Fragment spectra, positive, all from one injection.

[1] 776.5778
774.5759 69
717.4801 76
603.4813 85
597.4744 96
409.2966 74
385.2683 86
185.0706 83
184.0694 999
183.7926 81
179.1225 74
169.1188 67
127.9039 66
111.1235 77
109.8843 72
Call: Ion formula probably C42H83NO9P+. Observed at 485 s.

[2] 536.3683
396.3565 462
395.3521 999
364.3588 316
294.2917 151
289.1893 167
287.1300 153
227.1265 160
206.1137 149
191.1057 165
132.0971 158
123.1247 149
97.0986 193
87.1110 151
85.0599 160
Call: The ion is C27H55NO7P+. This scan alone may not settle the call. Observed at 489 s.

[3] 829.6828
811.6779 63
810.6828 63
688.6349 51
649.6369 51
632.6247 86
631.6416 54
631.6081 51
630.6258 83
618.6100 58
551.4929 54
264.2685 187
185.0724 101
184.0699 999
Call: Ion formula probably C47H94N2O7P+. This scan alone may not settle the call. Observed at 495 s.

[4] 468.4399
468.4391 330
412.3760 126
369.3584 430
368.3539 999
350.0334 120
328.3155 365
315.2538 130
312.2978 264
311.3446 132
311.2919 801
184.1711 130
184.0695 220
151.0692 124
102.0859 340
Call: Peaks explained: 412.3760 C25H50NO3+, 368.3539 C23H46NO2+, 311.2919 C20H39O2+. Ion formula probably C29H58NO3+. Observed at 500 s.

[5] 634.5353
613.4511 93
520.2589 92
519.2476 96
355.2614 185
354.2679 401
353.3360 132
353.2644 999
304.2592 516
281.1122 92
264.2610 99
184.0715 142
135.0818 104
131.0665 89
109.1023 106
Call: Ion formula probably C39H72NO5+. This scan alone may not settle the call. (p = 0.82). Observed at 508 s.

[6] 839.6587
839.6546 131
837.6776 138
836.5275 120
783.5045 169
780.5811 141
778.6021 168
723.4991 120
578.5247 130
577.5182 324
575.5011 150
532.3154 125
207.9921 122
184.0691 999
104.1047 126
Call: Ion formula probably C48H92N2O7P+. This scan alone may not settle the call. Observed at 531 s.

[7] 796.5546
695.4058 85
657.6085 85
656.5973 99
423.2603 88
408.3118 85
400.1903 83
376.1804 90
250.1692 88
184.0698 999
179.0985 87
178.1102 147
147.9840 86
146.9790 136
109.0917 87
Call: Ion formula probably C44H79NO9P+. This scan alone may not settle the call. Observed at 531 s.

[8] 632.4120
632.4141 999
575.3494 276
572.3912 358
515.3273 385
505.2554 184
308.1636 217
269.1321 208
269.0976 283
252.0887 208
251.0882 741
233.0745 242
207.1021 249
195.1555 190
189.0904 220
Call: Ion formula probably C36H58NO8+. This scan alone may not settle the call. Observed at 540 s.

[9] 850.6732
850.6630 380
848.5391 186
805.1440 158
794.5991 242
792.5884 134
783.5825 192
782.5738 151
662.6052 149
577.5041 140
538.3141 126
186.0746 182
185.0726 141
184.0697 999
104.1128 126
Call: Ion formula probably C50H93NO7P+. This scan alone may not settle the call. Observed at 553 s.

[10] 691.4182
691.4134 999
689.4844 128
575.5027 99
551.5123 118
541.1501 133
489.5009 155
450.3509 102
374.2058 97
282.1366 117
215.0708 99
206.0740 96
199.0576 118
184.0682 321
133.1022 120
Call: The ion is C40H60NaO8+. Another ion of the same compound would help confirm this. Observed at 556 s.

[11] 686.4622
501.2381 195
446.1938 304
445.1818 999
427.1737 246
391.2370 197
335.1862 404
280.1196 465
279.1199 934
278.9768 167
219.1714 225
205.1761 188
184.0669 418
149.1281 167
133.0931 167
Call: The ion is C40H64NO8+. This scan alone may not settle the call. Observed at 556 s.

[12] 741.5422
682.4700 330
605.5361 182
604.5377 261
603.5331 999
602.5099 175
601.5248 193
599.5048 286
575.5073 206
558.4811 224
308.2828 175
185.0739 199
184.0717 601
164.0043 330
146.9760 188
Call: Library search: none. No formula scored well. Precursor loses C3H9N to 682.4700. Observed at 558 s.

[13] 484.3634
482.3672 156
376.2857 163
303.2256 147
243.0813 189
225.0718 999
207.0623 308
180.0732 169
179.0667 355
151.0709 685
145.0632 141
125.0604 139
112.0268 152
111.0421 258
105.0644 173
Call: Ion formula probably C27H50NO6+. This scan alone may not settle the call. Much of the strong signal is not assigned to this ion. Observed at 561 s.

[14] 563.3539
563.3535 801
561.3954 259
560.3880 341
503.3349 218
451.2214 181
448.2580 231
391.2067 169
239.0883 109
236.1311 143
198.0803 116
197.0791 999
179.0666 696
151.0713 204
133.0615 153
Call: Fragments: 391.2067 C20H32NaO6+, 179.0666 C8H12NaO3+, 151.0713 C7H12NaO2+. Ion formula probably C30H52NaO8+. (p = 0.63). Observed at 576 s.

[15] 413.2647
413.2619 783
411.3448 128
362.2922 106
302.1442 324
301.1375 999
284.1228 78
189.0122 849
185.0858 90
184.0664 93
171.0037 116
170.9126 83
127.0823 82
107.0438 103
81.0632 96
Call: [M+Na]+ of C24H38O4; a weak lead is Dioctyl Phthalate, CCCCCCCCOC(=O)c1ccccc1C(=O)OCCCCCCCC or something close to it. Observed at 588 s.

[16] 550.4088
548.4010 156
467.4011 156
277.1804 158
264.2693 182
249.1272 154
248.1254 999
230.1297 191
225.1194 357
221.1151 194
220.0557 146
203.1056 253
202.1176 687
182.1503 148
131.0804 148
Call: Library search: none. No formula scored well. Low-mass fragments fit 131.0804 C5H11N2O2+. Observed at 593 s.

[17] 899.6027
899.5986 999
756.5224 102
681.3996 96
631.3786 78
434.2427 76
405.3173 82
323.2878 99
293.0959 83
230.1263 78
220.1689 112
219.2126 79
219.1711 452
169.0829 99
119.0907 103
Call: Ion formula probably C56H83O9+. Another ion of the same compound would help confirm this. Observed at 608 s.

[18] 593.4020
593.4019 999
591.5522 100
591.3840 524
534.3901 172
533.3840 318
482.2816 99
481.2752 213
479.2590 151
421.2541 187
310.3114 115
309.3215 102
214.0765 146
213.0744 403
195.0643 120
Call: Assigned ions: 481.2752 C24H42NaO8+, 479.2590 C24H40NaO8+, 421.2541 C22H38NaO6+, 195.0643 C10H11O4+. The ion is C32H58NaO8+. Observed at 610 s.

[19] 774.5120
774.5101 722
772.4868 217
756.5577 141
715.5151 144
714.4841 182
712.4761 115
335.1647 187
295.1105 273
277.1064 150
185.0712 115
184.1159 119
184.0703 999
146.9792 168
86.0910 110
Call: Ion formula probably C44H73NO8P+. This scan alone may not settle the call. Observed at 611 s.

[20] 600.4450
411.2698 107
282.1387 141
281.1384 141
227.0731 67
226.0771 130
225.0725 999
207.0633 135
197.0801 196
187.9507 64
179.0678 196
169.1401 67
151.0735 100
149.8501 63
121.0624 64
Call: Ion formula probably C33H62NO8+. This scan alone may not settle the call. Much of the strong signal is not assigned to this ion. Observed at 616 s.

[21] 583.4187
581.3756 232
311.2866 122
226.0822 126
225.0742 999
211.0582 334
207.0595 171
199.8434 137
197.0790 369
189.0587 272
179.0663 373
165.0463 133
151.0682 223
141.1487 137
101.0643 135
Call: Ion formula probably C33H59O8+. Another ion of the same compound would help confirm this. Much of the strong signal is not assigned to this ion. Observed at 617 s.

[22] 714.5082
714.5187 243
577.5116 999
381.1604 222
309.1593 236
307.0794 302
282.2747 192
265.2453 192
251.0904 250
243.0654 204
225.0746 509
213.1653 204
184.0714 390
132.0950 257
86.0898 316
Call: Main product ions: 251.0904 C13H15O5+, 225.0746 C11H13O5+. Ion formula probably C39H73NO8P+. Class: Glycerophospholipids. (p = 0.65). Observed at 617 s.

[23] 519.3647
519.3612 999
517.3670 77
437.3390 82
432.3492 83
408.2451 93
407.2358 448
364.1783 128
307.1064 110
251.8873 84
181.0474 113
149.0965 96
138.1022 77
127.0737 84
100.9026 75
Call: Ion formula probably C29H52NaO6+. This scan alone may not settle the call. Observed at 626 s.

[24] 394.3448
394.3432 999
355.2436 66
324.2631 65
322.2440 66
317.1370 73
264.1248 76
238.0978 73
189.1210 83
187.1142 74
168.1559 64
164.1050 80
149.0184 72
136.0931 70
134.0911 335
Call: Ion formula probably C28H44N+. This scan alone may not settle the call. Observed at 636 s.

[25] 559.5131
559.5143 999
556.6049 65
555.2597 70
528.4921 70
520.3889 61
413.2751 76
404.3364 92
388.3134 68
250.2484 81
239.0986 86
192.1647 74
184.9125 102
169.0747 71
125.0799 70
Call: The ion is C34H68N2NaO2+. Another ion of the same compound would help confirm this. Observed at 641 s.

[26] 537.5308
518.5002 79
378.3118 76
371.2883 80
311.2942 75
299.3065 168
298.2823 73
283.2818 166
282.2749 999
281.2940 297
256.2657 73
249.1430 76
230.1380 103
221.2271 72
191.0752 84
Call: Ion formula probably C34H69N2O2+. This scan alone may not settle the call. Much of the strong signal is not assigned to this ion. Observed at 643 s.

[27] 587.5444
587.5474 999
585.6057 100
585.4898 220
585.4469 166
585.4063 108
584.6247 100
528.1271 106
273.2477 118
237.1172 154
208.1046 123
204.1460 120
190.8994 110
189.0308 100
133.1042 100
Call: The ion is C36H72N2NaO2+. Another ion of the same compound would help confirm this. Observed at 644 s.

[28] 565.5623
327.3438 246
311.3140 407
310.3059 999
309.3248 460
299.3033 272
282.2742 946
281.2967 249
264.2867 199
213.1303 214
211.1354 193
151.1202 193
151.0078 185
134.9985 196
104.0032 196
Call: The ion is C36H73N2O2+. This scan alone may not settle the call. Much of the strong signal is not assigned to this ion. Observed at 650 s.

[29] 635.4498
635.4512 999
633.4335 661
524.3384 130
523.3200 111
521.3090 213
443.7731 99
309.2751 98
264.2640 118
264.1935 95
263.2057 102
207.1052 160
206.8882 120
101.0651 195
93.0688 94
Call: Ion formula probably C35H64NaO8+. Another ion of the same compound would help confirm this. Observed at 653 s.

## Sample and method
Study organism: Homo sapiens
Acquired on: maXis
Preparation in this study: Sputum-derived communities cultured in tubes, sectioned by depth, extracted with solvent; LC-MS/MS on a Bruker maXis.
Material: sputum culture section
Dataset: 3D WinCF Tubes
Keywords: cystic fibrosis
Accession: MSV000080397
